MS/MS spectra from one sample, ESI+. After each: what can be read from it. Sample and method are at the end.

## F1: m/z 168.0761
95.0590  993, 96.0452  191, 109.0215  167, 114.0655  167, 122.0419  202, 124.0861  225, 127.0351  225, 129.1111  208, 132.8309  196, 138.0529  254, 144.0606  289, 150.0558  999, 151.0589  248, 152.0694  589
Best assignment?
Neutral losses: CO2 to 124.0861. No formula scored well. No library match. RT 0.3 min.

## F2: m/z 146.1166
83.0480  10 <C5H7O+>, 84.0442  34 <C4H6NO+>, 84.0807  11 <C5H10N+>, 85.0297  23, 86.0970  24 <C5H12N+>, 87.0454  25, 99.0425  9, 100.1118  144 <C6H14N+>, 102.0545  33 <C4H8NO2+>, 128.1078  24, 129.1051  13, 130.0485  60, 130.0868  22, 146.1168  999 <precursor>
What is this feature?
Composition C7H16NO2+; not identified further. This scan alone may not settle the call. Confidence 0.97. RT 0.3 min.

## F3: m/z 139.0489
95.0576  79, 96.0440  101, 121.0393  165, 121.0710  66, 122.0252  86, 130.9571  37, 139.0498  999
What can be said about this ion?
Ion formula probably C6H7N2O2+. RT 0.4 min.

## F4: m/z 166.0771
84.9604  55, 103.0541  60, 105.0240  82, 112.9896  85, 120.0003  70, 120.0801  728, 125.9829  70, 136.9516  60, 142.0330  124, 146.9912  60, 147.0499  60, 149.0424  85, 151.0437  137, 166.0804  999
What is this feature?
Small ions: 103.0541 C8H7+. No formula scored well. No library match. RT 0.5 min.

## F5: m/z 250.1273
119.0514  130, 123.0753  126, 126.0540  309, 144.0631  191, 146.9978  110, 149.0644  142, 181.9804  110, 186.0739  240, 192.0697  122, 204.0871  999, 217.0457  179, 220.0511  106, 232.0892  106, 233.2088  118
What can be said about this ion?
Ion C10H20NO6+, likely [M+H]+ of C10H19NO6; structure open. RT 1.4 min.

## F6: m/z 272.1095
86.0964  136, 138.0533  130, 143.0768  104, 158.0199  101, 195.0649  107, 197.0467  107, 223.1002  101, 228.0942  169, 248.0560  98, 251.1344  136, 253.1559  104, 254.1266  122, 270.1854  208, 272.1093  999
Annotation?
Ion formula probably C10H19NNaO6+. This ion alone may not settle the call. RT 1.4 min.

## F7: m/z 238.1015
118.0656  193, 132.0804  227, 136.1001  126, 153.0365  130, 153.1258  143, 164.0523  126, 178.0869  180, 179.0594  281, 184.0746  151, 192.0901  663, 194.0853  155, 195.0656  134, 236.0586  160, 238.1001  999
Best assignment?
Small ions: 132.0804 C9H10N+. No formula scored well. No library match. RT 1.4 min.

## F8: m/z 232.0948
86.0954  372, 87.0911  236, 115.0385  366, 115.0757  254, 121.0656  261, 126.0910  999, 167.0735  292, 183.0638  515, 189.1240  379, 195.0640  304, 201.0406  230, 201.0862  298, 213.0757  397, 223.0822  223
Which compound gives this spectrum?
Small ions: 126.0910 C7H12NO+, 115.0757 C6H11O2+, 115.0385 C5H7O3+, 87.0911 C4H11N2+, 86.0954 C5H12N+. Commonly read as 86.0954 (leucine or isoleucine immonium), though other structures fit. No formula scored well. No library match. RT 1.4 min.

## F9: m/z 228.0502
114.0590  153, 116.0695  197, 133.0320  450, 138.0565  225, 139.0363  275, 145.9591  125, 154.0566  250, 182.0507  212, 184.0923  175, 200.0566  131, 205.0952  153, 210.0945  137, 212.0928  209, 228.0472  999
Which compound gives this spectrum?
Ion formula probably C9H10NO6+. The call may need more than this one scan. Much of the strong signal is not assigned to this ion. RT 1.4 min.

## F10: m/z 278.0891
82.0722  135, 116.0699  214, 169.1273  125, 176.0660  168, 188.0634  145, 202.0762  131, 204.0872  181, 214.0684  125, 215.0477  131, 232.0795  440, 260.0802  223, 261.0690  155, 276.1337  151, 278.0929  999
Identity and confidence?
Neutral losses: C2H2O3 to 204.0872. Small ions: 116.0699 C5H10NO2+. No formula scored well. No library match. RT 1.4 min.

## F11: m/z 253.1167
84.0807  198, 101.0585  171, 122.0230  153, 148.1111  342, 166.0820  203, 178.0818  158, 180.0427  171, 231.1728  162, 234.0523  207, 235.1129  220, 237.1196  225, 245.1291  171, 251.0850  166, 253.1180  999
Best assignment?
Ion formula probably C12H17N2O4+. This scan alone may not settle the call. RT 1.5 min.

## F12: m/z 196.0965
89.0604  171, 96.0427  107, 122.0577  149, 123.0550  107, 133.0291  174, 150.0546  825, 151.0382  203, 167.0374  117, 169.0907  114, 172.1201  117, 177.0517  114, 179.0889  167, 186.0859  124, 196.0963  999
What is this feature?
Ion C10H14NO3+, likely [M+H]+ of C10H13NO3; structure open. RT 1.5 min.

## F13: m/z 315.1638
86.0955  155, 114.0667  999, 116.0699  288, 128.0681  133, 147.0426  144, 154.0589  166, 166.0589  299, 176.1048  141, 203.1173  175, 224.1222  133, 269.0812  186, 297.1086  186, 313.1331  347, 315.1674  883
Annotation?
Small ions: 116.0699 C5H10NO2+, 86.0955 C5H12N+. Commonly read as 86.0955 (leucine or isoleucine immonium), though other structures fit. No formula scored well. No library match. RT 1.5 min.

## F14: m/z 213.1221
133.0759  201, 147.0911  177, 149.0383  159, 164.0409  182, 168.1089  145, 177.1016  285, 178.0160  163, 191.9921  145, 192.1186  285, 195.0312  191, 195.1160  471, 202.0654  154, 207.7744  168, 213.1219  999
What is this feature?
Ion formula probably C10H17N2O3+. This ion alone may not settle the call. Much of the strong signal is not assigned to this ion. RT 1.5 min.

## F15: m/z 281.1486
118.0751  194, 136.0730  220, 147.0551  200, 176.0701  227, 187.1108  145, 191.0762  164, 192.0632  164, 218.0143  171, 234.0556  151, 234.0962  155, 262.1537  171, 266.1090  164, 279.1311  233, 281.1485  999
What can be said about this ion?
Composition C14H21N2O4+; not identified further. This scan alone may not settle the call. RT 1.5 min.

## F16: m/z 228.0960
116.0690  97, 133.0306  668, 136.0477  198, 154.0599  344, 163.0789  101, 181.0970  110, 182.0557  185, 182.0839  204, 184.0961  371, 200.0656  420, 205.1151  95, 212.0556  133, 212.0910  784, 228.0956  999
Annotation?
Small ions: 154.0599 C6H8N3O2+, 116.0690 C5H10NO2+. No formula scored well. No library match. RT 1.5 min.

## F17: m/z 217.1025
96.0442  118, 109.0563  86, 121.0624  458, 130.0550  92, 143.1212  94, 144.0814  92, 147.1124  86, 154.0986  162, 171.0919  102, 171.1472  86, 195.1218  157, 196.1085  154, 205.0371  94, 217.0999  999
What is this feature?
No formula scored well. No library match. RT 1.5 min.

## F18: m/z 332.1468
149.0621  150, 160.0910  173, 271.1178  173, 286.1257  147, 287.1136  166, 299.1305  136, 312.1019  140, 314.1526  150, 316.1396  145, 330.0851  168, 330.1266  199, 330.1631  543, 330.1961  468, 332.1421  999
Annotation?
No formula scored well. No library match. RT 1.5 min.

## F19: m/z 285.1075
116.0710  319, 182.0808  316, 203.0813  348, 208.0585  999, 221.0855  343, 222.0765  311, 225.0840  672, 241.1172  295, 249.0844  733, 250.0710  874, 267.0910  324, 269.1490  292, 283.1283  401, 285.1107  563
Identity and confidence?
Neutral losses: H2O + NH3 to 250.0710, CO2 to 241.1172. Small ions: 116.0710 C5H10NO2+. Tentative formulas, best first: C12H17N2O6+ (54% of fragment height). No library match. RT 1.5 min.

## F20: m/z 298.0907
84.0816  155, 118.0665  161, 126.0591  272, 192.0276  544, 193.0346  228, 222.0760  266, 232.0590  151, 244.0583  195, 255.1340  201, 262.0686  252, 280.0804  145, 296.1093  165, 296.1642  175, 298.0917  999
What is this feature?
Neutral losses: H2O to 280.0804, 2 H2O to 262.0686, 3 H2O to 244.0583. No formula scored well. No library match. RT 1.5 min.

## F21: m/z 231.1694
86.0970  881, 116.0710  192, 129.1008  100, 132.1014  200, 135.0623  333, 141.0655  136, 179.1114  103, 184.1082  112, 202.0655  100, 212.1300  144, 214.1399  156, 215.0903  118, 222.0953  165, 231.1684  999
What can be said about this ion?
Ion C11H23N2O3+, likely [M+H]+ of C11H22N2O3; structure open. RT 1.5 min.

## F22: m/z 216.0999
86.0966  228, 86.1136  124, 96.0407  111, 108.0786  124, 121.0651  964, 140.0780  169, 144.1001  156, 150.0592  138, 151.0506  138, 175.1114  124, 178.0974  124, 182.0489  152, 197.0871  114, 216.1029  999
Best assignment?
Small ions: 121.0651 C8H9O+, 86.0966 C5H12N+. Commonly read as 86.0966 (leucine or isoleucine immonium), though other structures fit. Tentative formulas, best first: C13H14NO2+ (33% of fragment height). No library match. RT 1.5 min.

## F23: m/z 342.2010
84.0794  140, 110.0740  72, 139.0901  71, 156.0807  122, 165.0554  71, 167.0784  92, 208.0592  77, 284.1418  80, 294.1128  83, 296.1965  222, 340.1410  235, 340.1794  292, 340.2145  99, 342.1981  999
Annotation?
Neutral losses: CH2O2 to 296.1965. Small ions: 156.0807 C11H10N+, 84.0794 C5H10N+. Commonly read as 84.0794 (lysine or pipecolate immonium), though other structures fit. No formula scored well. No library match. RT 1.6 min.

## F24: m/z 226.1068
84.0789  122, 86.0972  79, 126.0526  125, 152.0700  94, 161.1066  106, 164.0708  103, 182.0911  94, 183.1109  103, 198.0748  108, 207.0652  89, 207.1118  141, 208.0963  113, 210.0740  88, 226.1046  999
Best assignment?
Ion formula probably C11H16NO4+. The call may need more than this one scan. RT 1.6 min.

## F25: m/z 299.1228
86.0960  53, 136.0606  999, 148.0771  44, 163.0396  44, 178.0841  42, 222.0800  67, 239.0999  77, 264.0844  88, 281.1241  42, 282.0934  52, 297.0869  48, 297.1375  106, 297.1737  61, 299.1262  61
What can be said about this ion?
Tentative formulas, best first: C13H19N2O6+ (46% of fragment height). The first would be C13H18N2O6 as [M+H]+. Under C13H19N2O6+: peaks explained: 264.0844 C13H14NO5+, 239.0999 C11H15N2O4+, 178.0841 C10H12NO2+, 136.0606 C4H10NO4+, 86.0960 C5H12N+. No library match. RT 1.6 min.

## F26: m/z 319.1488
191.0779  56 <C8H9N5O+•>, 211.0889  141, 229.1042  56 <C7H13N6O3+>, 231.0756  177 <C12H11N2O3+>, 232.1044  66 <C10H12N6O+•>, 241.0986  63, 259.1183  78 <C13H15N4O2+>, 277.1289  459 <C13H17N4O3+>, 301.1206  80, 302.1219  354 <C14H16N5O3+>, 303.1244  59, 317.1650  102, 317.2130  58, 319.1470  999 <precursor>
Identity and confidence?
Ion formula probably C14H19N6O3+. This scan alone may not settle the call. Confidence 0.75. RT 1.7 min.

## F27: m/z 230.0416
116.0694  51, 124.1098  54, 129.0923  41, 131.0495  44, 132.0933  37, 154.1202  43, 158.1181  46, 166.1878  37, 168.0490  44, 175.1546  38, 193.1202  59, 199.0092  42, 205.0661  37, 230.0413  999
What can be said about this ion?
Composition C10H9NNaO4+; not identified further. This ion alone may not settle the call. RT 1.7 min.

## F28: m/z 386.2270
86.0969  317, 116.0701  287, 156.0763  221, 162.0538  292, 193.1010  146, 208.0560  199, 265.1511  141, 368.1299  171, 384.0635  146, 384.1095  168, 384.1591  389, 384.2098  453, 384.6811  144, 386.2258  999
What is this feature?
Small ions: 116.0701 C5H10NO2+, 86.0969 C5H12N+. Commonly read as 86.0969 (leucine or isoleucine immonium), though other structures fit. No formula scored well. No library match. RT 1.7 min.

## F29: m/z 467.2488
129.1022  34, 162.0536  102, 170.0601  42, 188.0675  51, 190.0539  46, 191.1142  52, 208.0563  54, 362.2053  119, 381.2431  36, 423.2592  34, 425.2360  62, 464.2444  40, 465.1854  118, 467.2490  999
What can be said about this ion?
Neutral losses: C2H2O to 425.2360, CO2 to 423.2592. Small ions: 129.1022 C6H13N2O+. No formula scored well. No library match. RT 1.8 min.

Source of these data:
Sample origin: Mus musculus
Instrument: Bruker impact HD (Q-TOF)
Preparation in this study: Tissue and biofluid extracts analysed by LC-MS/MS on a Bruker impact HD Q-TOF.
Material: feces
Treatment: poly(I:C) (maternal immune stimulation)
Time: embryonic day 17.5
Project: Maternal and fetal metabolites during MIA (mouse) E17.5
